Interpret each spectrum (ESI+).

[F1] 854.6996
86.096 -> 3
184.073 -> 74 = C5H15NO4P+
185.075 -> 2
795.633 -> 1
854.699 -> 100 = C50H97NO7P+ precursor
Call: Ion C50H97NO7P+, likely [M+H]+ of C50H96NO7P; structure open. Retention time: 1116 s.

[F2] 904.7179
46.066 -> 1
86.096 -> 1
104.095 -> 1
125.000 -> 1
184.073 -> 72 = C5H15NO4P+
185.073 -> 2
337.107 -> 1
507.405 -> 1
575.494 -> 2
577.510 -> 1
589.484 -> 1
613.483 -> 1
631.485 -> 1
837.684 -> 1
851.705 -> 2
852.687 -> 1
869.713 -> 2
904.714 -> 100 = C54H99NO7P+ precursor
Call: Ion C54H99NO7P+, likely [M+H]+ of C54H98NO7P; structure open. Retention time: 1129 s.

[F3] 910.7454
95.086 -> 5 = C7H11+
137.132 -> 2
179.142 -> 2
243.208 -> 4
245.224 -> 2
259.204 -> 3
261.222 -> 9 = C18H29O+
337.274 -> 3
377.263 -> 2
593.449 -> 2
595.473 -> 21 = C39H63O4+
596.471 -> 4
597.485 -> 15 = C39H65O4+
598.485 -> 3
599.494 -> 3
857.705 -> 2
875.710 -> 100 = C57H95O6+
876.717 -> 25 = C57H96O6+•
Call: Ion formula probably C57H100NO7+. Retention time: 1139 s.

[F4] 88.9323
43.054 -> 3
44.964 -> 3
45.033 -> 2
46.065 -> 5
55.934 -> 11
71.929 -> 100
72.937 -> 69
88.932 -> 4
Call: Reads as inorganic or metal-containing ion. Retention time: 1142 s.

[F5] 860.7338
133.101 -> 3
151.141 -> 3
243.208 -> 5
261.221 -> 26 = C18H29O+
311.256 -> 3
313.269 -> 5
314.278 -> 4
545.454 -> 11 = C35H61O4+
547.362 -> 3
547.472 -> 18 = C35H63O4+
571.470 -> 7 = C37H63O4+
597.486 -> 21
599.500 -> 14 = C39H67O4+
600.507 -> 44 = C39H68O4+•
601.507 -> 12 = C38H67NO4+•
807.680 -> 4
825.695 -> 100 = C53H93O6+
826.700 -> 22
Call: Ion formula probably C53H98NO7+. Retention time: 1145 s.

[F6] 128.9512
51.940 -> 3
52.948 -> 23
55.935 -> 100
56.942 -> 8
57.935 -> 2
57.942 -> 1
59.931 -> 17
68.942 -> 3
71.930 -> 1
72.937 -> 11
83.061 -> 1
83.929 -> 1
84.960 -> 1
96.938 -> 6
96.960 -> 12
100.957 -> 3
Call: Reads as inorganic or metal-containing ion. Retention time: 1152 s.

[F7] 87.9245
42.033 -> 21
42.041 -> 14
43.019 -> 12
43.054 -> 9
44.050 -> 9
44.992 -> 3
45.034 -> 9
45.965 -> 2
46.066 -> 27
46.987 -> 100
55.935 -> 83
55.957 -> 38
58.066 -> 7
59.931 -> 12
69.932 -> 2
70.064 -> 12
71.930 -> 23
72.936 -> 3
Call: Reads as inorganic or metal-containing ion. Retention time: 1158 s.

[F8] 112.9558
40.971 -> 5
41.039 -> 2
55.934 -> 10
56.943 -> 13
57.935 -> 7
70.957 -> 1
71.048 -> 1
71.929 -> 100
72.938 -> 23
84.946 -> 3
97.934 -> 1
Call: Reads as inorganic or metal-containing ion. Retention time: 1160 s.

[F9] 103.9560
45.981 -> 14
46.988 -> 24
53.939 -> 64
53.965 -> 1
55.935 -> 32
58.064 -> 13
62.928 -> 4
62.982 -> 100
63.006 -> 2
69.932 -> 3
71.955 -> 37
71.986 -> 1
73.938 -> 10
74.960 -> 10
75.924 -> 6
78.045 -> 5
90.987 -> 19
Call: Reads as inorganic or metal-containing ion. Retention time: 1162 s.

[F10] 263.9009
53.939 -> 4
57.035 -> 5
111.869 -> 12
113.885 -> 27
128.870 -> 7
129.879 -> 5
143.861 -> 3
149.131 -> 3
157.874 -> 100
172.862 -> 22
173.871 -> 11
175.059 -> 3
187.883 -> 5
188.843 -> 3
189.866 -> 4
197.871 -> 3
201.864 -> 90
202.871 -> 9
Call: Reads as inorganic or metal-containing ion. Retention time: 1163 s.

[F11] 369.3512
71.085 -> 18 = C5H11+
81.069 -> 17 = C6H9+
83.086 -> 32 = C6H11+
95.086 -> 30 = C7H11+
97.101 -> 31 = C7H13+
105.070 -> 27 = C8H9+
109.101 -> 37 = C8H13+
111.116 -> 30 = C8H15+
133.101 -> 22 = C10H13+
135.118 -> 26
147.116 -> 66 = C11H15+
149.132 -> 22 = C11H17+
161.131 -> 51
163.150 -> 20
175.146 -> 21
189.164 -> 23 = C14H21+
201.162 -> 17
369.351 -> 100 = C27H45+ precursor
Call: Tentatively 5-beta-cholestan-3-beta,6-beta-diol, CC(C)CCCC(C)C1CCC2C3CC(O)C4CC(O)CCC4(C)C3CCC12C or a related isomer (C27H48O2, [M+H-2H2O]+). Retention time: 1166 s.
Ranked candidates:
- Cholesterol, CC(C)CCCC(C)C1CCC2C3CC=C4CC(O)CCC4(C)C3CCC12C as [M+H-H2O]+ 0.30
- 5-beta-cholestan-3-beta,6-beta-diol, CC(C)CCCC(C)C1CCC2C3CC(O)C4CC(O)CCC4(C)C3CCC12C as [M+H-2H2O]+ 0.05
- other 0.65

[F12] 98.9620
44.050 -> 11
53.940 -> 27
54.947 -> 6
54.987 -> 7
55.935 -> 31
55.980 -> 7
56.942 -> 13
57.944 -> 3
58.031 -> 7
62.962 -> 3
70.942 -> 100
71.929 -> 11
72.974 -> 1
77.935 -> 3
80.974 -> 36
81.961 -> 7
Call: Reads as inorganic or metal-containing ion. Retention time: 1167 s.

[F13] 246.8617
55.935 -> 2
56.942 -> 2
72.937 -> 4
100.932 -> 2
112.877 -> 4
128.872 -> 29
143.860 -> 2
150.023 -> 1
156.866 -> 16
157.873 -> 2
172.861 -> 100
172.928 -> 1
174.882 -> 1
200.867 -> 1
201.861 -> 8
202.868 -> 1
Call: Reads as inorganic or metal-containing ion. Retention time: 1172 s.

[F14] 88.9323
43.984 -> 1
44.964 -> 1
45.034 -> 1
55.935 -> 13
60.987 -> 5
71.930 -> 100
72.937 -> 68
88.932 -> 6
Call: Reads as inorganic or metal-containing ion. Retention time: 1175 s.

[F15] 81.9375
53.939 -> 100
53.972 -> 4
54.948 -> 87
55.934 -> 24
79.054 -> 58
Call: Reads as inorganic or metal-containing ion. Retention time: 1177 s.

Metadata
Species: Homo sapiens
Acquired on: 6545 Q-TOF LC/MS
Project: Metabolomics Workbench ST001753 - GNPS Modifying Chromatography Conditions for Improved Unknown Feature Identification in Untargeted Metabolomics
